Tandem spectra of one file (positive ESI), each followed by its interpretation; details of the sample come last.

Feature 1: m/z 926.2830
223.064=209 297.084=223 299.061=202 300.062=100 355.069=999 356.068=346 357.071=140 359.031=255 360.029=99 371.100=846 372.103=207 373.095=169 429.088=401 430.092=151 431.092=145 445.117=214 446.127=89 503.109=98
Likely siloxane background ion. RT = 653 s

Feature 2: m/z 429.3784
107.085=69 [C8H11+] 137.057=99 147.115=56 [C11H15+] 149.094=76 [C10H13O+] 163.109=187 [C11H15O+] 165.055=99 165.091=999 [C10H13O2+] 167.069=173 173.094=102 [C12H13O+] 177.086=91 181.085=91 205.122=119 [C13H17O2+] 219.140=106 227.026=55 329.140=70 427.257=56 427.310=130
Best ion formula, uncertain: C29H49O2+. Likely class: Prenol lipids. A better scan would help confirm this. RT = 610 s.
Candidates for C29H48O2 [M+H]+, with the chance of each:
30% C=C(C)CCCC(C)CCCC(C)CCCC1(C)CCc2c(C)c(O)c(C)c(C)c2O1
3% C=C(C)C(CCC(C)CCCC(C)C)CCC1(C)CCc2c(C)c(O)c(C)c(C)c2O1
67% other

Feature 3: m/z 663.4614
123.041=73 158.966=115 216.928=49 325.213=52 327.225=42 383.138=50 [C22H24O4P+] 439.200=249 [C26H32O4P+] 495.266=999 [C30H40O4P+] 496.273=308 497.273=79 551.330=763 [C34H48O4P+] 552.331=235 553.336=95 607.390=396 [C38H56O4P+ (loss of C4H8)] 608.390=108 609.387=53 661.452=74
Likely Tris(2,4-di-tert-butylphenyl)phosphate, CC(C)(C)c1ccc(OP(=O)(Oc2ccc(C(C)(C)C)cc2C(C)(C)C)Oc2ccc(C(C)(C)C)cc2C(C)(C)C)c(C(C)(C)C)c1 (C42H63O4P, [M+H]+). Likely class: Organic phosphoric acids and derivatives. RT = 674 s.
Candidates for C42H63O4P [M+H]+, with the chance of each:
83% Tris(2,4-di-tert-butylphenyl)phosphate, CC(C)(C)c1ccc(OP(=O)(Oc2ccc(C(C)(C)C)cc2C(C)(C)C)Oc2ccc(C(C)(C)C)cc2C(C)(C)C)c(C(C)(C)C)c1
17% other

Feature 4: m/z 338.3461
69.069=565 [C5H9+] 79.054=247 [C6H7+] 81.069=397 [C6H9+] 83.085=999 [C6H11+] 86.062=188 88.074=252 [C4H10NO+] 93.070=257 [C7H9+] 95.085=591 [C7H11+] 97.063=374 [C6H9O+] 97.100=549 [C7H13+] 100.074=246 [C5H10NO+] 102.091=262 [C5H12NO+] 107.085=531 [C8H11+] 109.101=223 [C8H13+] 111.080=479 [C7H11O+] 116.105=233 [C6H14NO+] 121.100=368 [C9H13+] 135.116=250 [C10H15+]
Likely the lipid FA 22:1 amide (C22H43NO, [M+H]+). RT = 587 s

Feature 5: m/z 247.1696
66.034=60 [C4H4N+] 74.940=57 76.934=48 83.059=115 [C4H7N2+] 107.059=115 [C6H7N2+] 124.086=999 [C6H10N3+] 125.092=47 148.086=126 [C8H10N3+ (loss of C4H9N3)] 206.142=39
Best ion formula, uncertain: C12H19N6+. RT = 574 s

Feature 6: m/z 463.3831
69.072=50 83.084=53 [C6H11+] 139.074=51 [C8H11O2+] 149.096=102 [C10H13O+] 150.098=55 165.090=999 [C10H13O2+] 166.092=62 175.111=55 [C12H15O+] 177.090=57 [C11H13O2+] 189.125=55 [C13H17O+] 191.104=115 [C12H15O2+] 192.112=78 199.112=52 [C14H15O+] 205.120=139 [C13H17O2+] 217.132=67 231.138=52 [C15H19O2+] 281.048=58 299.060=71
Likely formula C29H50O4 ([M+H]+, ion C29H51O4+). A better scan would help confirm this. RT = 495 s.
Candidates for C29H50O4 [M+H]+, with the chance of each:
18% Cc1c(C)c2c(c(C)c1O)CCC(C)(CCCC(C)CCCC(C)(O)CCCC(C)(C)O)O2
6% Cc1c(C)c2c(c(C)c1O)CCC(C)(CCCC(C)CC(O)CC(C)CCCC(C)(C)O)O2
76% other

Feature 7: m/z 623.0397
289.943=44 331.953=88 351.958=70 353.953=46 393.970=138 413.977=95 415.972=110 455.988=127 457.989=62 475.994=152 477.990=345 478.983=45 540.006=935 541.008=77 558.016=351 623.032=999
Likely inorganic or metal-containing ion. A better scan would help confirm this. RT = 601 s

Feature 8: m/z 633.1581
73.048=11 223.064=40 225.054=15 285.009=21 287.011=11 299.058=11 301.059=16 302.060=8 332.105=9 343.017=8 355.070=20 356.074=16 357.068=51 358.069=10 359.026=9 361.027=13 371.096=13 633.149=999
Likely siloxane background ion. RT = 540 s

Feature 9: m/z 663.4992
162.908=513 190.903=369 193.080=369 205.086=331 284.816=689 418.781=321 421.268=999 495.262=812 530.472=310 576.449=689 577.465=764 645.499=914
The ion is C36H68N2NaO7+. A better scan would help confirm this. RT = 604 s

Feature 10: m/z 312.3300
72.043=424 [C3H6NO+] 79.054=383 [C6H7+] 86.056=476 88.075=999 [C4H10NO+] 95.083=790 [C7H11+] 102.090=784 [C5H12NO+] 114.131=406 256.261=337 [C16H34NO+ (loss of C4H8)]
Likely formula C20H41NO ([M+H]+, ion C20H42NO+). A better scan would help confirm this. RT = 550 s.
Candidates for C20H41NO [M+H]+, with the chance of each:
16% Icosanamide, CCCCCCCCCCCCCCCCCCCC(N)=O
84% other

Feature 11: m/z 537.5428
90.975=33 132.988=35 175.033=33 184.888=29 200.952=67 207.956=36 223.095=38 256.272=30 277.149=32 281.295=177 [C18H37N2+] 282.279=999 [C18H36NO+] 283.284=303 295.154=43 299.307=228 [C18H39N2O+] 363.158=36 426.795=39 466.256=30 535.250=37
Tentatively N-[2-(hexadecanoylamino)ethyl]hexadecanamide, CCCCCCCCCCCCCCCC(=O)NCCNC(=O)CCCCCCCCCCCCCCC or a related isomer (C34H68N2O2, [M+H]+). Likely class: Fatty Acyls. RT = 684 s.
Candidates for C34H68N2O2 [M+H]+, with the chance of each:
65% N-[2-(hexadecanoylamino)ethyl]hexadecanamide, CCCCCCCCCCCCCCCC(=O)NCCNC(=O)CCCCCCCCCCCCCCC
35% other

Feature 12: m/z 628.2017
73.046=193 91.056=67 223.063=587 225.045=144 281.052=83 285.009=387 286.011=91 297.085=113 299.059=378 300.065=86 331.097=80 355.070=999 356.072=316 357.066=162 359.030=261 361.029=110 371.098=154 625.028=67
Likely siloxane background ion. RT = 540 s

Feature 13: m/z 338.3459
69.069=636 [C5H9+] 81.069=343 [C6H9+] 83.085=999 [C6H11+] 86.059=235 [C4H8NO+] 93.069=633 [C7H9+] 95.085=650 [C7H11+] 97.065=326 [C6H9O+] 97.100=657 [C7H13+] 100.076=596 [C5H10NO+] 107.085=479 [C8H11+] 109.101=184 [C8H13+] 111.079=221 [C7H11O+] 111.116=278 [C8H15+] 114.090=440 [C6H12NO+] 121.100=461 [C9H13+] 125.095=232 [C8H13O+] 135.116=485 [C10H15+] 338.342=203 [C22H44NO+ (precursor)]
Likely the lipid FA 22:1 amide (C22H43NO, [M+H]+). RT = 616 s

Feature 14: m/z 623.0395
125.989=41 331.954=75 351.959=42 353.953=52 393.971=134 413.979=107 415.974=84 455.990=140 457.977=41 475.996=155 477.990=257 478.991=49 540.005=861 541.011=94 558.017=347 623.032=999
Likely inorganic or metal-containing ion. A better scan would help confirm this. RT = 505 s

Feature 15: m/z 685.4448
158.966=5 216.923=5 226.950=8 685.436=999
The ion is C42H63NaO4P+. Another ion of the same compound would help confirm this. RT = 673 s

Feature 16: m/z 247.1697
66.033=129 [C4H4N+] 83.060=115 [C4H7N2+] 107.060=57 [C6H7N2+] 124.086=999 [C6H10N3+] 125.091=57 148.086=209 [C8H10N3+ (loss of C4H9N3)]
Best ion formula, uncertain: C12H19N6+. RT = 670 s

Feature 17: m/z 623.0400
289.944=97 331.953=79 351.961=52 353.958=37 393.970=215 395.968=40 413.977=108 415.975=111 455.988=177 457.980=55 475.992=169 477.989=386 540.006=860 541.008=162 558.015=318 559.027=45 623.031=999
Likely inorganic or metal-containing ion. A better scan would help confirm this. RT = 538 s

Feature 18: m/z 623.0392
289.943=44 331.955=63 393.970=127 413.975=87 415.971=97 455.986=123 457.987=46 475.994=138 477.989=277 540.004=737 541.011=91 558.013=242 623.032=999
Likely inorganic or metal-containing ion. A better scan would help confirm this. RT = 569 s

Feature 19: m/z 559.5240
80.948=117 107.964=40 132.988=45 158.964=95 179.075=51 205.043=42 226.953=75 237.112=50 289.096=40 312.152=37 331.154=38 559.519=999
Likely inorganic or metal-containing ion. A better scan would help confirm this. RT = 682 s

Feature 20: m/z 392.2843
69.071=28 80.048=53 [C5H6N+] 83.086=26 95.084=76 [C7H11+] 108.044=382 [C6H6NO+] 109.103=30 110.059=160 [C6H8NO+] 111.064=58 123.118=34 136.039=999 [C7H6NO2+] 137.041=75 138.054=53 [C7H8NO2+] 154.050=95 [C7H8NO3+] 206.076=25 348.292=33 374.269=149 [C23H36NO3+ (loss of H2O)] 375.276=45 392.280=220 [C23H38NO4+ (precursor)]
[M+H]+ of C23H37NO4; probably 5-(hexadecanoylamino)-2-hydroxybenzoic acid, CCCCCCCCCCCCCCCC(=O)Nc1ccc(O)c(C(=O)O)c1 or a near isomer. Likely class: Benzene and substituted derivatives. RT = 493 s.
Candidates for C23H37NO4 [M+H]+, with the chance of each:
74% 5-(hexadecanoylamino)-2-hydroxybenzoic acid, CCCCCCCCCCCCCCCC(=O)Nc1ccc(O)c(C(=O)O)c1
26% other

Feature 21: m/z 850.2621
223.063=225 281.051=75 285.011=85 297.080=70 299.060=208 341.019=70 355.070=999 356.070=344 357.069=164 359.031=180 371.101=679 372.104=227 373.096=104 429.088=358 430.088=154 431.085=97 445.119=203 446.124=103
Likely siloxane background ion. RT = 625 s

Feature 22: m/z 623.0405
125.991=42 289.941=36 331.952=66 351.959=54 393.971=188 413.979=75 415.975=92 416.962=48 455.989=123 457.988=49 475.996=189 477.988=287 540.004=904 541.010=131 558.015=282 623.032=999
Likely inorganic or metal-containing ion. A better scan would help confirm this. RT = 632 s

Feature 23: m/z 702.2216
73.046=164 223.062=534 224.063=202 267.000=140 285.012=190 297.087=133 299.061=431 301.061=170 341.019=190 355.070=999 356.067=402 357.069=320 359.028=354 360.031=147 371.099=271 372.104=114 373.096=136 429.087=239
Likely siloxane background ion. RT = 571 s

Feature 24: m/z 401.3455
109.065=60 [C7H9O+] 115.964=53 117.960=57 137.059=999 [C8H9O2+] 149.096=84 [C10H13O+] 163.073=123 [C10H11O2+] 177.091=390 [C11H13O2+]
The ion is C27H45O2+. Likely class: Prenol lipids. A better scan would help confirm this. RT = 501 s.
Candidates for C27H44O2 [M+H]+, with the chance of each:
28% CC(=CCCC1(C)CCc2cc(O)cc(C)c2O1)CCCC(C)CCCC(C)C
72% other

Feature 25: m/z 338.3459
69.069=961 [C5H9+] 79.053=364 [C6H7+] 81.070=601 [C6H9+] 83.085=999 [C6H11+] 86.059=383 [C4H8NO+] 93.069=656 [C7H9+] 95.085=570 [C7H11+] 97.065=599 [C6H9O+] 97.100=781 [C7H13+] 100.075=441 [C5H10NO+] 107.085=425 [C8H11+] 109.100=354 [C8H13+] 111.080=420 [C7H11O+] 114.090=413 [C6H12NO+] 121.100=541 [C9H13+] 125.096=305 [C8H13O+] 128.107=308 [C7H14NO+] 135.116=643 [C10H15+]
Likely formula C22H43NO ([M+H]+, ion C22H44NO+). A better scan would help confirm this. RT = 552 s

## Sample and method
Organism or sample type: Homo sapiens
Instrument: maXis
Preparation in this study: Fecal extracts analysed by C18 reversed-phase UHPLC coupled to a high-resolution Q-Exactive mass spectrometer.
Clinical group: ulcerative colitis
Material: feces
Data set: IBD Severity Part 2 Human Samples
Keywords: Human, IBD, Fecal, Serum
